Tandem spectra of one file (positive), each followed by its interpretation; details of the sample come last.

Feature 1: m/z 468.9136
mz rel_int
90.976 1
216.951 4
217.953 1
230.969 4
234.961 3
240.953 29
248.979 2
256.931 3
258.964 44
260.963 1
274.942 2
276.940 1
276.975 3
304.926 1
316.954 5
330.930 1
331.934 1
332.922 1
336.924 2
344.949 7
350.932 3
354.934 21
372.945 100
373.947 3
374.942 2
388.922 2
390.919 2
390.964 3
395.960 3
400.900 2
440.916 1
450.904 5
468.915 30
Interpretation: Reads as inorganic or metal-containing ion. tR 0.6 min.

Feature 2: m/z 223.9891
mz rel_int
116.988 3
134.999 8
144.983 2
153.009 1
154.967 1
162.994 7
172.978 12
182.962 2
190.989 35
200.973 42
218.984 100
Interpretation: Reads as metal adduct ion. tR 0.6 min.

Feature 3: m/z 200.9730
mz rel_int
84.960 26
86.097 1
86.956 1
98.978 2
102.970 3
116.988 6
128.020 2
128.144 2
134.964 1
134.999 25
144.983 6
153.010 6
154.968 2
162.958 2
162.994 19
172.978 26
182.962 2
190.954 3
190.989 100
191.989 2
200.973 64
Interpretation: Likely calcium adduct ion: CaC8H3NO3+. tR 0.6 min.

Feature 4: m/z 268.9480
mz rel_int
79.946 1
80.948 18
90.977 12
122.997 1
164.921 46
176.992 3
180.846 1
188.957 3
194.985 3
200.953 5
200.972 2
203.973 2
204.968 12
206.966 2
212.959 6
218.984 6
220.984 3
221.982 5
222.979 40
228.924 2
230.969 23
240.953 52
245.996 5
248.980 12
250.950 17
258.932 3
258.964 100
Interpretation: Reads as inorganic or metal-containing ion. tR 0.6 min.

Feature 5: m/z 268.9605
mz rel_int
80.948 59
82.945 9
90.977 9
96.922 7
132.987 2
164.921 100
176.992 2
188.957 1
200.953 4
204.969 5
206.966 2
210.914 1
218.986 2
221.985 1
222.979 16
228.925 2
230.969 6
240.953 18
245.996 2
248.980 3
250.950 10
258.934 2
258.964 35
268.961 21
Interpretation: Reads as inorganic or metal-containing ion. tR 0.6 min.

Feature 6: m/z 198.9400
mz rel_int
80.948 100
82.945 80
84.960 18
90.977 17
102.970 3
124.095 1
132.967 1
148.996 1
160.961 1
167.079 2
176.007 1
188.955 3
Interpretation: Reads as inorganic or metal-containing ion. tR 0.6 min.

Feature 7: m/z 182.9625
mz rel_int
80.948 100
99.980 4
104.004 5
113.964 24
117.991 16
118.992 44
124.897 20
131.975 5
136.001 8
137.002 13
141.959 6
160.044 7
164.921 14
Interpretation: Reads as inorganic or metal-containing ion. A better scan would help confirm this. tR 0.6 min.

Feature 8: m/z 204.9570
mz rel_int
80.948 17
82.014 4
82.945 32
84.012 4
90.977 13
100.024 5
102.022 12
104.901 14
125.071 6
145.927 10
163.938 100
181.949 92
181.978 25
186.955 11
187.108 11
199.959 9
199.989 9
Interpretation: Reads as inorganic or metal-containing ion. tR 0.6 min.

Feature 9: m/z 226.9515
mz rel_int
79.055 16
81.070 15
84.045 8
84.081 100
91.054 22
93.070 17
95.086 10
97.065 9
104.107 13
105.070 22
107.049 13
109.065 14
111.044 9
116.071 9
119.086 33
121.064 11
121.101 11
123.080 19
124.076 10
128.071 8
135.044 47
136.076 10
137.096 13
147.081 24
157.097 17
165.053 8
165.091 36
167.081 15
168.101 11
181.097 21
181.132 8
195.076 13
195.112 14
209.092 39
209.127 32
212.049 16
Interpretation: Reads as inorganic or metal-containing ion. A better scan would help confirm this. tR 0.7 min.

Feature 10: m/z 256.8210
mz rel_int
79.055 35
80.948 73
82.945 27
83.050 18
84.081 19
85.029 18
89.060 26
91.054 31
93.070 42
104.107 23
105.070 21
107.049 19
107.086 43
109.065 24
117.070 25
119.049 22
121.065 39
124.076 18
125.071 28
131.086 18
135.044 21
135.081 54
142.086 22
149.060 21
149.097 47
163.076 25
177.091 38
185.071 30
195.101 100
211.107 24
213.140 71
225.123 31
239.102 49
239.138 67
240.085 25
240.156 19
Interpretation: Reads as inorganic or metal-containing ion. A better scan would help confirm this. tR 0.7 min.

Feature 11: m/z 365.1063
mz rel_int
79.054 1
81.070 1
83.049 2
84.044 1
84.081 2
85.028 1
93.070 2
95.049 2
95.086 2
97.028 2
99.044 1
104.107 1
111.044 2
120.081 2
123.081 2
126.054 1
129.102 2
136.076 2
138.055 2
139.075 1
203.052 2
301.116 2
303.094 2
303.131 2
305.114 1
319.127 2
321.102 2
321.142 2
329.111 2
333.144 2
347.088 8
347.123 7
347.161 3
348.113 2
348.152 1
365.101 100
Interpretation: Reads as metal adduct ion. tR 0.7 min.

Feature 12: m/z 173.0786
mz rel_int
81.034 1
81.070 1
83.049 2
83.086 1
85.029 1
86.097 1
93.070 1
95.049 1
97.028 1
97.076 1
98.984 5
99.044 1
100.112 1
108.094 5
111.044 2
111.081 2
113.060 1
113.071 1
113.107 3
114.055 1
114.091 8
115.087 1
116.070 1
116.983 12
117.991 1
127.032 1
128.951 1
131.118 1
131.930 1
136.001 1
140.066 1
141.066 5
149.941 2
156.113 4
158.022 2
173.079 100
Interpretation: By mass alone: 141.066 C6H9N2O2+, 116.070 C5H10NO2+, 115.087 C5H11N2O+, 114.055 C5H8NO2+, 113.071 C5H9N2O+, 99.044 C5H7O2+, 97.076 C5H9N2+, 97.028 C5H5O2+. No formula scored well. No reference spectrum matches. tR 0.7 min.

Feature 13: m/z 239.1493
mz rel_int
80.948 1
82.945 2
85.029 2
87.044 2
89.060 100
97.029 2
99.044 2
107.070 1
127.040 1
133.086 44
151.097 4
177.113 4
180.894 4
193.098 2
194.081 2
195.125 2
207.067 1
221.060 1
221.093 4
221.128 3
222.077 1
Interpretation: Likely pentaethylene glycol, OCCOCCOCCOCCOCCO (C10H22O6, [M+H]+). Class: Organooxygen compounds. tR 0.7 min.
Candidates for C10H22O6 [M+H]+, with the chance of each: pentaethylene glycol, OCCOCCOCCOCCOCCO: 0.83; not listed: 0.17

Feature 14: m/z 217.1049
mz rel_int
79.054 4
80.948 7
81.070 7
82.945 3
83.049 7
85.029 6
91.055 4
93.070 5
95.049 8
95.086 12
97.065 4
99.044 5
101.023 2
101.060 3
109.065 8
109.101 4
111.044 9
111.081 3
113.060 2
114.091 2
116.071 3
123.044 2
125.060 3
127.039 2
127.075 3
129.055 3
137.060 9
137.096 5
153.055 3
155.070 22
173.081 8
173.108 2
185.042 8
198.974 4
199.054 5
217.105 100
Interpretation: By mass alone: 173.081 C8H13O4+, 114.091 C6H12NO+, 93.070 C7H9+, 91.055 C7H7+, 81.070 C6H9+, 79.054 C6H7+. No formula scored well. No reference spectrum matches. tR 0.8 min.

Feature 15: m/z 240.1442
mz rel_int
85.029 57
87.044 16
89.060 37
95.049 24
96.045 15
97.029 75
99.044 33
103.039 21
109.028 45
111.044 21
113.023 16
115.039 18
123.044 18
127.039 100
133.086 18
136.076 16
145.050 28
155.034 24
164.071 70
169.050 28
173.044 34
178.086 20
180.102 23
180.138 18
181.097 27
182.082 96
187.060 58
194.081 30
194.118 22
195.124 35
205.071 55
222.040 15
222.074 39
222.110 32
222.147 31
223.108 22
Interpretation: Tentative composition C9H22NO6+. This spectrum alone may not be enough to confirm it. tR 0.8 min.

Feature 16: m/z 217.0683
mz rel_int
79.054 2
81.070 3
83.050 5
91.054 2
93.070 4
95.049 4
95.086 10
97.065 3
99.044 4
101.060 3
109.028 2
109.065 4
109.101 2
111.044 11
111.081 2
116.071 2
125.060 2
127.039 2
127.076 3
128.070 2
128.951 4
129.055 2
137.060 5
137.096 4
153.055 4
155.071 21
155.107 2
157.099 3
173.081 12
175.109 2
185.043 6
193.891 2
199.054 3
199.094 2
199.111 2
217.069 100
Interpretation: Precursor loses CH4O to 185.043. Likely formula C7H14O6 ([M+Na]+, ion C7H14NaO6+). tR 0.8 min.

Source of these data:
Source given for the study: Ocean Environmental Samples
Instrument: Q Exactive
Method: Q Exactive
Study: 220420 EcoHABMBARI0421 EnvMetabOrbi
MassIVE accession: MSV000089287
